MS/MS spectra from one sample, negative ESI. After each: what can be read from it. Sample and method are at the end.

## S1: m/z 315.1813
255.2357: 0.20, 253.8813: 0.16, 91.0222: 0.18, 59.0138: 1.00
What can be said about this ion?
Ion formula probably C16H27O6-. This scan alone may not settle the call. Confidence 0.88. The spectrum may be mixed. RT = 20.1 min Energy setting: 30.
Peaks: m/z 59.0138 C2H3O2-

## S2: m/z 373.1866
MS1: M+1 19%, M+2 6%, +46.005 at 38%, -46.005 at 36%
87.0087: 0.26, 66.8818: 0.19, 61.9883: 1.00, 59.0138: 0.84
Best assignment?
Ion formula probably C18H29O8-. Some main peaks are unassigned, so the spectrum may be mixed. RT = 20.1 min Energy setting: 30.

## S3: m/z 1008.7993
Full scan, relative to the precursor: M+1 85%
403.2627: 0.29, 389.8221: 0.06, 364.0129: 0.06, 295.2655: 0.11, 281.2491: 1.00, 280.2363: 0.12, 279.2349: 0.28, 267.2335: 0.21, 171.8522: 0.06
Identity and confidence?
C59H111NO9P-; most likely C59H112NO9P as [M-H]-. No structure assigned. Confidence 0.80. RT = 20.1 min Energy setting: 30.
Possible structures for C59H112NO9P [M-H]- (probability): CCCCCCCCC=CCCCCCCCC(=O)OCC(COP(=O)(O)OCCNC(=O)CCCCCCCCCCCCCCCCC)OC(=O)CCCCCCCC=CCCCCCCCC (18%); CCCCCCCCC=CCCCCCCCCCCCCCCCC(=O)OC(COC(=O)CCCCCCCC=CCCCCCCCC)COP(=O)(O)OCCNC(=O)CCCCCCCCC (3%); none of these (79%)
Peaks: m/z 267.2335 C17H31O2-; m/z 281.2491 C18H33O2-; m/z 403.2627 C21H40O5P-

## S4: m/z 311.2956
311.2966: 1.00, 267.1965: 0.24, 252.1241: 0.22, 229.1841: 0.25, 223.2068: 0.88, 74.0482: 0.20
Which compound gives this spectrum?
Ion formula probably C20H39O2-. The spectrum may be mixed. RT = 20.1 min Energy setting: 30.

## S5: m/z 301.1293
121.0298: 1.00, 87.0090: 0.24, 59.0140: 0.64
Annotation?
Ion formula probably C14H21O7-. Confidence 0.68. The spectrum may be mixed. RT = 20.1 min Energy setting: 30.
Peaks: m/z 59.0140 C2H3O2-; m/z 87.0090 C3H3O3-; m/z 121.0298 C7H5O2-

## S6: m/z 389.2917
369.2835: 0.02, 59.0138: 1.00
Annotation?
The ion is C21H41O6-. This scan alone may not settle the call. Confidence 0.95. The spectrum may be mixed. RT = 20.1 min Energy setting: 30.
Peaks: m/z 59.0138 C2H3O2-

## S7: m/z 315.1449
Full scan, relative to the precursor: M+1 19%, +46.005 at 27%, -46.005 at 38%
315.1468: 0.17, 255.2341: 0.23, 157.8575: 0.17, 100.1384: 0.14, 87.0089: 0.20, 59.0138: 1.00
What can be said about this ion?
The ion is C15H23O7-. This scan alone may not settle the call. Confidence 0.93. RT = 20.1 min Energy setting: 30.
Peaks: m/z 59.0138 C2H3O2-; m/z 87.0089 C3H3O3-; m/z 315.1468 C15H23O7- (precursor)

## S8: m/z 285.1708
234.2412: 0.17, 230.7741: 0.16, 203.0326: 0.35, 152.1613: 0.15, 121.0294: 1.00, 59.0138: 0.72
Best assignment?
Ion formula probably C15H25O5-. Confidence 0.57. The spectrum may be mixed. RT = 20.2 min Energy setting: 30.
Peaks: m/z 59.0138 C2H3O2-; m/z 121.0294 C7H5O2-

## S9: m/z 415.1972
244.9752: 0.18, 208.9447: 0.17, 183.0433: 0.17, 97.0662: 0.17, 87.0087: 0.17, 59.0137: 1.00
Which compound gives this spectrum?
Ion formula probably C20H31O9-. Confidence 0.88. The spectrum may be mixed. RT = 20.1 min Energy setting: 30.
Peaks: m/z 59.0137 C2H3O2-; m/z 87.0087 C3H3O3-; m/z 97.0662 C6H9O-

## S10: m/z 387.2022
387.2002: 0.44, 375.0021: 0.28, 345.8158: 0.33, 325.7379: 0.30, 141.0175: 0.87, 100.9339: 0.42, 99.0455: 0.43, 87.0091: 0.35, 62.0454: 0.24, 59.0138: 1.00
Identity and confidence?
Ion formula probably C19H31O8-. This scan alone may not settle the call. Some main peaks are unassigned, so the spectrum may be mixed. The spectrum may be mixed. RT = 20.1 min Energy setting: 30.

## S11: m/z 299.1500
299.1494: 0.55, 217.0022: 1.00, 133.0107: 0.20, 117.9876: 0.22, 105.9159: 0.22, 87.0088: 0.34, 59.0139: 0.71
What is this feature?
Ion formula probably C15H23O6-. This scan alone may not settle the call. The spectrum may be mixed. RT = 20.1 min Energy setting: 30.

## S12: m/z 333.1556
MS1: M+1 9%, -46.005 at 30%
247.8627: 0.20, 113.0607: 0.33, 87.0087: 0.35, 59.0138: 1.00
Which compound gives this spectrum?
Ion formula probably C15H25O8-. Confidence 0.81. RT = 20.1 min Energy setting: 30.
Peaks: m/z 59.0138 C2H3O2-; m/z 87.0087 C3H3O3-; m/z 113.0607 C6H9O2-

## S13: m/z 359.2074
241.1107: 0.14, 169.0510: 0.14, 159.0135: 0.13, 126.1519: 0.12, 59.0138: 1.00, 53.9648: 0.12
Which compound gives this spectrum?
The ion is C18H31O7-. This scan alone may not settle the call. Confidence 0.94. The spectrum may be mixed. RT = 20.1 min Energy setting: 30.
Peaks: m/z 59.0138 C2H3O2-; m/z 169.0510 C8H9O4-

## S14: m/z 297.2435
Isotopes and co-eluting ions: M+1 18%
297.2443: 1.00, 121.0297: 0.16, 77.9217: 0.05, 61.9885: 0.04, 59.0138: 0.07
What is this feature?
The ion is C18H33O3-. RT = 20.1 min Energy setting: 30.

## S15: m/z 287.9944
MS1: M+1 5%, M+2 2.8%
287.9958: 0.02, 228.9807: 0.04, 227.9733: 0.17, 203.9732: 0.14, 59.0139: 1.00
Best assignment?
Losses from the precursor: C2H4O2 to 227.9733. Formula candidates: C8H8N3O5P2- 0.71. If right, neutral C8H9N3O5P2, [M-H]-. Under C8H8N3O5P2-: fragments: 227.9733 C6H4N3O3P2-, 203.9732 C4H4N3O3P2-, 59.0139 C2H3O2-. RT = 20.1 min Energy setting: 30.

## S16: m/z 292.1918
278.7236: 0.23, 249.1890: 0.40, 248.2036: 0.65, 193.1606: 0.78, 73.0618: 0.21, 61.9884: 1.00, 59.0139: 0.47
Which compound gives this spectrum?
Ion formula probably C17H26NO3-. This scan alone may not settle the call. Confidence 0.78. RT = 20.1 min Energy setting: 30.
Peaks: m/z 59.0139 C2H3O2-; m/z 193.1606 C13H21O- (C4H5NO2 lost)

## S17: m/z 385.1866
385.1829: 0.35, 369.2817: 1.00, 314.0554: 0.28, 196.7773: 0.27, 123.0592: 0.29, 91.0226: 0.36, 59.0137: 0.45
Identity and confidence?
Ion formula probably C19H29O8-. Another ion of the same compound would help confirm this. Some main peaks are unassigned, so the spectrum may be mixed. The spectrum may be mixed. RT = 20.1 min Energy setting: 30.

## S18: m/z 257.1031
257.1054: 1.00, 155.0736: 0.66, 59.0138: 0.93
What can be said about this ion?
The ion is C12H17O6-. This scan alone may not settle the call. Confidence 0.94. The spectrum may be mixed. RT = 20.1 min Energy setting: 30.
Peaks: m/z 59.0138 C2H3O2-; m/z 257.1054 C12H17O6- (precursor)

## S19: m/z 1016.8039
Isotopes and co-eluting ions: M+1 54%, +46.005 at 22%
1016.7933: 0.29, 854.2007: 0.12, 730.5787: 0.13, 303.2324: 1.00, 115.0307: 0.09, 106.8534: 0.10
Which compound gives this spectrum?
C61H111NO8P-; most likely C61H112NO8P as [M-H]-. No structure assigned. Confidence 0.72. RT = 20.1 min Energy setting: 30.
Possible structures for C61H112NO8P [M-H]- (probability): CCC=CCC=CCC=CCC=CCCCCCCC(=O)OC(COC=CCCCCCCCCCCCCCCCCCCCC)COP(=O)(O)OCCNC(=O)CCCCCCCCCCCCC (5%); CCC=CCC=CCC=CCC=CCCCCCCC(=O)OC(COC=CCCCCCCCCCCCCCCCCCCCCCCCC)COP(=O)(O)OCCNC(=O)CCCCCCCCC (4%); CCC=CCC=CCC=CCC=CCCCCCCC(=O)OC(COC=CCCCCCCCCCCCCCCCC)COP(=O)(O)OCCNC(=O)CCCCCCCCCCCCCCCCC (4%); CCC=CCC=CCC=CCC=CCCCCCCC(=O)OC(COC=CCCCCCCCCCCCCCCCCCCCCCC)COP(=O)(O)OCCNC(=O)CCCCCCCCCCC (4%); CCC=CCC=CCC=CCC=CCCCCCCC(=O)OC(COC=CCCCCCCCCCCCCCCCCCCCCCCCCCCCC)COP(=O)(O)OCCNC(=O)CCCCC (4%); none of these (79%)
Peaks: m/z 303.2324 C20H31O2-

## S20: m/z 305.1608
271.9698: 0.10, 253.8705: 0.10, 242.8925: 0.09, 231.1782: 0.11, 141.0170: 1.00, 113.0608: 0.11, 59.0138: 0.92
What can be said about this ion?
Ion formula probably C14H25O7-. Another ion of the same compound would help confirm this. Some main peaks are unassigned, so the spectrum may be mixed. The spectrum may be mixed. RT = 20.1 min Energy setting: 30.

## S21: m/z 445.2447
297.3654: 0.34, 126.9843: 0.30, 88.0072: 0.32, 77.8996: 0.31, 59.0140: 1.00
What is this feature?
Ion formula probably C22H37O9-. Another ion of the same compound would help confirm this. Some main peaks are unassigned, so the spectrum may be mixed. The spectrum may be mixed. RT = 20.1 min Energy setting: 30.

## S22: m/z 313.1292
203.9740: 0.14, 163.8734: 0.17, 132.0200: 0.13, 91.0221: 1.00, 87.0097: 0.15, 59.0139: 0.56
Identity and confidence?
The ion is C15H21O7-. Another ion of the same compound would help confirm this. Some main peaks are unassigned, so the spectrum may be mixed. The spectrum may be mixed. RT = 20.1 min Energy setting: 30.

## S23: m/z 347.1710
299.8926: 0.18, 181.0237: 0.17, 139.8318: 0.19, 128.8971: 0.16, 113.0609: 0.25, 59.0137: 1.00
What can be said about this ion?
Ion formula probably C16H27O8-. Confidence 0.79. The spectrum may be mixed. RT = 20.1 min Energy setting: 30.
Peaks: m/z 59.0137 C2H3O2-; m/z 113.0609 C6H9O2-

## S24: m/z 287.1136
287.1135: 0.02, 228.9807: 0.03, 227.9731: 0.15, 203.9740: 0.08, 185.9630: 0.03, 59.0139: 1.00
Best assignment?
Ion formula probably C13H19O7-. Confidence 0.56. The spectrum may be mixed. RT = 20.1 min Energy setting: 30.
Peaks: m/z 59.0139 C2H3O2-; m/z 287.1135 C13H19O7- (precursor)

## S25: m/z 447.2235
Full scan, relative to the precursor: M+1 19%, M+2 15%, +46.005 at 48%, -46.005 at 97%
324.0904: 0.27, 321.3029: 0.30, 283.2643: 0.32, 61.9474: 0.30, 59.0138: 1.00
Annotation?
Ion formula probably C21H35O10-. This scan alone may not settle the call. Confidence 0.88. RT = 20.1 min Energy setting: 30.
Peaks: m/z 59.0138 C2H3O2-

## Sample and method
Species: Caenorhabditis elegans
Mass spectrometer: Thermo Orbitrap ID-X Tribrid
This injection: time: day 1 adult; material: whole worms (day 1 adults); method: negative mode lipidomics, C18; genotype: osm-8(dr170) mutant; medium: NGM plates with OP50, 51 mM NaCl; sample source: C.Elegans tissue
Title: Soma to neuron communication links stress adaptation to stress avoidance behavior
